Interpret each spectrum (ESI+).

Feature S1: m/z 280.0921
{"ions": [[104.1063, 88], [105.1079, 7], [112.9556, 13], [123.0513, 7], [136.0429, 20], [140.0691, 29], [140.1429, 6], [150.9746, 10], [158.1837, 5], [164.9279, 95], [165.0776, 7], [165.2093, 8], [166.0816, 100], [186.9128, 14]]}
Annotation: Tentative composition C8H20NNaO6P+. Elutes at 99 s.

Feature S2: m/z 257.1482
{"ions": [[104.1072, 94, "C5H14NO+ (C5H8NNaO3 lost)"], [109.0372, 9, "C3H6N2NaO+ (C7H16O3 lost)"], [112.0509, 13], [112.9575, 49], [114.0582, 6], [114.0924, 28, "C6H12NO+ (C4H10NNaO3 lost)"], [118.0859, 100, "C5H12NO2+ (C5H10NNaO2 lost)"], [124.9990, 31], [125.1040, 8], [126.0637, 19], [126.0878, 10], [140.0615, 13], [143.1172, 99, "C7H15N2O+ (C3H7NaO3 lost)"], [164.9285, 20]]}
Annotation: Tentative composition C10H22N2NaO4+. This scan alone may not settle the call. Elutes at 104 s.

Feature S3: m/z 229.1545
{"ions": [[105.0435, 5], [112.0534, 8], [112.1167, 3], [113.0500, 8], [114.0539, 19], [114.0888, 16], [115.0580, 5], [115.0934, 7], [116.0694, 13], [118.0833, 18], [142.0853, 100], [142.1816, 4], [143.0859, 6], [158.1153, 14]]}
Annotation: Tentative composition C11H21N2O3+. This scan alone may not settle the call. Elutes at 107 s.

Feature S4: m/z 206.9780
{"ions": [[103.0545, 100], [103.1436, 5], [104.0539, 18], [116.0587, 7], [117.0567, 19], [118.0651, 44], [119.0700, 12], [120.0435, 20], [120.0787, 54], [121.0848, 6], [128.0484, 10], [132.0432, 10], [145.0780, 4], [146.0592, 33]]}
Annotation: No annotation. Elutes at 113 s.

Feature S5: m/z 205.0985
{"ions": [[103.0539, 13, "C8H7+ (C3H6N2O2 lost)"], [115.0544, 68, "C9H7+ (C2H6N2O2 lost)"], [116.0588, 20], [117.0590, 50], [118.0651, 100, "C8H8N+ (C3H5NO2 lost)"], [119.0686, 13], [120.0795, 5], [127.0537, 6, "C10H7+ (CH6N2O2 lost)"], [130.0650, 22, "C9H8N+ (C2H5NO2 lost)"], [131.0704, 4], [132.0801, 11, "C9H10N+ (C2H3NO2 lost)"], [142.0647, 17, "C10H8N+ (CH5NO2 lost)"], [143.0724, 41, "C10H9N+•"], [144.0779, 10]]}
Annotation: Likely formula C11H12N2O2 ([M+H]+, ion C11H13N2O2+). Likely class: Indoles and derivatives. Elutes at 115 s.
Chance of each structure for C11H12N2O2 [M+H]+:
  Tryptophan, NC(Cc1c[nH]c2ccccc12)C(=O)O, p=0.16
  something else, p=0.84

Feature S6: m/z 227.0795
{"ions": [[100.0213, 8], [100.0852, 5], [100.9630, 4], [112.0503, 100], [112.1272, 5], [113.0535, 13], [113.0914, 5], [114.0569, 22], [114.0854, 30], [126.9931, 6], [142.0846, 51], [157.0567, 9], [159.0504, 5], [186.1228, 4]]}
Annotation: Tentative composition C11H12N2NaO2+. Another ion of the same compound would help confirm this. Some main peaks are unassigned, so the spectrum may be mixed. Elutes at 117 s.

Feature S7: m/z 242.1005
{"ions": [[104.0581, 15], [104.1113, 49], [109.0575, 18], [110.0222, 16, "C3H5NNaO2+ (C6H12O3 lost)"], [112.0492, 100], [113.0367, 21], [113.9500, 29], [117.0569, 20, "C8H7N+•"], [118.0870, 20, "C5H12NO2+ (C4H5NaO3 lost)"], [124.9756, 14], [126.0654, 42], [127.0571, 23], [128.0603, 14], [132.0757, 19]]}
Annotation: Tentative composition C9H17NNaO5+. Another ion of the same compound would help confirm this. Elutes at 118 s.

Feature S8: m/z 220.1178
{"ions": [[102.1294, 10], [102.9986, 10], [103.0690, 12], [104.0548, 8], [104.1063, 100, "C5H14NO+ (C4H4O4 lost)"], [105.1085, 14], [115.0501, 10], [118.0500, 7, "C4H8NO3+ (C5H10O2 lost)"], [122.0932, 8], [124.0804, 9], [130.0656, 17, "C9H8N+ (H10O5 lost)"], [132.0454, 11, "C8H6NO+ (CH12O4 lost)"], [162.1291, 16], [172.1112, 8]]}
Annotation: Tentative composition C9H18NO5+. Elutes at 120 s.

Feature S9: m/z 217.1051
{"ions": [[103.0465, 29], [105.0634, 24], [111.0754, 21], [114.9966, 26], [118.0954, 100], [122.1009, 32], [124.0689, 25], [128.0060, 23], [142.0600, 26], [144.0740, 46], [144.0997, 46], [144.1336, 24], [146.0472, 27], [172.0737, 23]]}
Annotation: No confident match or formula. Elutes at 121 s.

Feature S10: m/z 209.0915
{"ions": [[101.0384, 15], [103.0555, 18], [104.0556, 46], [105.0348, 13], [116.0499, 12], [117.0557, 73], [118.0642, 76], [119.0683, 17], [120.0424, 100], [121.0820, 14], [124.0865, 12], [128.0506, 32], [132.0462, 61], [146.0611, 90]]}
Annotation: The ion is C10H13N2O3+. This scan alone may not settle the call. Elutes at 123 s.

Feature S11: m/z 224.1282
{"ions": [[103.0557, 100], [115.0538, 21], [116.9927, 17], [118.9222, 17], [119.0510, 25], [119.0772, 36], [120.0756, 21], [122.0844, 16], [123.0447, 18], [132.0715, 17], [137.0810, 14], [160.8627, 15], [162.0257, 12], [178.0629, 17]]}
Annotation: Tentative composition C12H18NO3+. Some main peaks are unassigned, so the spectrum may be mixed. Elutes at 127 s.

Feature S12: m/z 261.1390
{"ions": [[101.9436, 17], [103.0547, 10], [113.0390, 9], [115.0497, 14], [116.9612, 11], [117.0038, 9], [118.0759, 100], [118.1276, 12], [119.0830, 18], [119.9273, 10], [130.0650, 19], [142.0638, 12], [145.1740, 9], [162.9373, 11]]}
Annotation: By mass alone: 130.0650 C9H8N+, 113.0390 C9H5+, 103.0547 C8H7+. Elutes at 129 s.

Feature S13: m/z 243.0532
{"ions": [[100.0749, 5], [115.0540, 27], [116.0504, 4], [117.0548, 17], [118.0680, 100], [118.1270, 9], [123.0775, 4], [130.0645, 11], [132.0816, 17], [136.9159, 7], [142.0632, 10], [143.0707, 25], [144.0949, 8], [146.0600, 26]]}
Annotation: Tentative composition C11H12KN2O2+. Another ion of the same compound would help confirm this. Some main peaks are unassigned, so the spectrum may be mixed. Elutes at 131 s.

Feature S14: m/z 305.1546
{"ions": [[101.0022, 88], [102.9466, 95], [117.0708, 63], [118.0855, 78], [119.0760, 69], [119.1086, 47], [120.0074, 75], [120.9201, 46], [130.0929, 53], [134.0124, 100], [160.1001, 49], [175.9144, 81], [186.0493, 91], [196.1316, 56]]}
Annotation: No confident match or formula. Elutes at 132 s.

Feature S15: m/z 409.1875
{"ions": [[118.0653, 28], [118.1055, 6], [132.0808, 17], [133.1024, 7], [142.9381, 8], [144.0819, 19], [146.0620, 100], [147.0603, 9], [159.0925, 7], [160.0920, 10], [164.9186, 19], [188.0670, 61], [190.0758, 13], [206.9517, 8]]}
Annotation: Tentative composition C22H25N4O4+. Another ion of the same compound would help confirm this. Some main peaks are unassigned, so the spectrum may be mixed. Elutes at 134 s.

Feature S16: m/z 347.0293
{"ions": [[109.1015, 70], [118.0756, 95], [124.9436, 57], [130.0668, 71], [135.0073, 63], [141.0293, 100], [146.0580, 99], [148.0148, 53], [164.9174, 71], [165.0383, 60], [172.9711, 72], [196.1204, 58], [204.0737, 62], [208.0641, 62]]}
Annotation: By mass alone: 141.0293 C5H5N2O3+, 109.1015 C8H13+. Elutes at 135 s.

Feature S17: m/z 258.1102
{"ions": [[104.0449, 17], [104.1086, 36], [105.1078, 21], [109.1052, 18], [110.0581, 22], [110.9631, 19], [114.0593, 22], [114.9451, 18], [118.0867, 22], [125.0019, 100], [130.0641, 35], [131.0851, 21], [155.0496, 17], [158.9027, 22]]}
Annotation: By mass alone: 118.0867 C5H12NO2+. Elutes at 139 s.

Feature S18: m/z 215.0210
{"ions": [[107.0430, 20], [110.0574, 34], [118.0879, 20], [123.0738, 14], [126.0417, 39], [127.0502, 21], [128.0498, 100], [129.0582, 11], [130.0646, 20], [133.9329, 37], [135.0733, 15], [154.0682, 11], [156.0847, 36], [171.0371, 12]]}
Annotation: By mass alone: 127.0502 C5H7N2O2+. Elutes at 140 s.

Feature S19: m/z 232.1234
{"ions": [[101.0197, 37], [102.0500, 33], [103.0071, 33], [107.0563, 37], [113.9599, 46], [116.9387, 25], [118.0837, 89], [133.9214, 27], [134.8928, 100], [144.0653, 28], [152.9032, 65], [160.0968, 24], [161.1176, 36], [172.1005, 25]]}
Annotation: No confident match or formula. Elutes at 143 s.

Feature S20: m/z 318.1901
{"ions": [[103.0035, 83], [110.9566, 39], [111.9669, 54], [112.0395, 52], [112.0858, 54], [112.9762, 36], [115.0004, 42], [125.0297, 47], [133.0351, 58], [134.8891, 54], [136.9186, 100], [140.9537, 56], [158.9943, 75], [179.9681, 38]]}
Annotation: By mass alone: 112.0395 C5H6NO2+. Elutes at 144 s.

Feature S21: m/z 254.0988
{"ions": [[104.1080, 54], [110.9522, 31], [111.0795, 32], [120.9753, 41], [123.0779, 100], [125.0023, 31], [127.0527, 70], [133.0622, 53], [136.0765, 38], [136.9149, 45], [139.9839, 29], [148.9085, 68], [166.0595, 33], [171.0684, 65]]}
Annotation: Unassigned. Elutes at 145 s.

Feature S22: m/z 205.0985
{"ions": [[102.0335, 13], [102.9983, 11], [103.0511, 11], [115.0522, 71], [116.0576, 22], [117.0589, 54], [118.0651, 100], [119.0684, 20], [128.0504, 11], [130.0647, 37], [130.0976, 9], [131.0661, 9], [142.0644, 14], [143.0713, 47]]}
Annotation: By mass alone: 130.0976 C5H12N3O+, 118.0651 C8H8N+, 102.0335 C7H4N+. Elutes at 149 s.

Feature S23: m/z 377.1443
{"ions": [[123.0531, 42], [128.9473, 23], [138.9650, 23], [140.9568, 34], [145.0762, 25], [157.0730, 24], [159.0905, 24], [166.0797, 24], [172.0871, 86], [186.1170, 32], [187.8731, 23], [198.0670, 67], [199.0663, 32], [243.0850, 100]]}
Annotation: By mass alone: 172.0871 C10H10N3+, 145.0762 C9H9N2+. Elutes at 150 s.

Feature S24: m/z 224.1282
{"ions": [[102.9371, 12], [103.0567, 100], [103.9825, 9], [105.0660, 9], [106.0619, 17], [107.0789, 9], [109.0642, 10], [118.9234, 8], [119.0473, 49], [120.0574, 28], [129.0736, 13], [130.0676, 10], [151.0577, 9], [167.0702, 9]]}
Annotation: Tentative composition C12H18NO3+. Some main peaks are unassigned, so the spectrum may be mixed. Elutes at 151 s.

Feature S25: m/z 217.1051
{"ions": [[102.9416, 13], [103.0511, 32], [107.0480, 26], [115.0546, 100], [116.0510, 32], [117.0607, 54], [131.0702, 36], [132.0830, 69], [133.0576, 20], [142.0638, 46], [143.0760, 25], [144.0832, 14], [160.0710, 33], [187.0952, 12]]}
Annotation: Precursor loses CH2O to 187.0952. By mass alone: 131.0702 C6H11O3+, 115.0546 C9H7+. Elutes at 154 s.

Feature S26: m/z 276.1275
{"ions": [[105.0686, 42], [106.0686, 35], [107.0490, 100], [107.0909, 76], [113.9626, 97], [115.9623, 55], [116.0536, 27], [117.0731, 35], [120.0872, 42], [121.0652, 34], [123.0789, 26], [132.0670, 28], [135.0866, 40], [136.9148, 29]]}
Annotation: No confident match or formula. Elutes at 156 s.

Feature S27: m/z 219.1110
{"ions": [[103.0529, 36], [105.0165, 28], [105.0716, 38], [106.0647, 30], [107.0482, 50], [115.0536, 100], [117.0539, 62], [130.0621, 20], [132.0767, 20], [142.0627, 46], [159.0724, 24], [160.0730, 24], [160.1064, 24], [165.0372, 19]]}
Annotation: No annotation. Elutes at 157 s.

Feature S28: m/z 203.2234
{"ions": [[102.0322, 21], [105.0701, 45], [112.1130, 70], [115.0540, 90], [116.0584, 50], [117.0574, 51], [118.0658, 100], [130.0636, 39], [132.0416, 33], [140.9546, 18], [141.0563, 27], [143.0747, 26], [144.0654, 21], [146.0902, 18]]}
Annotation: Unknown. Elutes at 158 s.

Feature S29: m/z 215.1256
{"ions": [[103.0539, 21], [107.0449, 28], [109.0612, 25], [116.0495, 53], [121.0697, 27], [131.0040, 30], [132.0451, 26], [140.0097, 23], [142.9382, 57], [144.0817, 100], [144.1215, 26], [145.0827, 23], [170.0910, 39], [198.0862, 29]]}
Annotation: No annotation. Elutes at 159 s.

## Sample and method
Listed for the study as a whole: rat, mouse
Instrument: 6530 QTOF/MS
Preparation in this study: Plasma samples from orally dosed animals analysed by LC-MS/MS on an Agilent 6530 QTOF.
This injection: material: plasma; time: 2 h
Title: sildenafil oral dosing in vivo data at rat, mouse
Tags: sildenafil, in vivo, oral dosing, rat, mouse
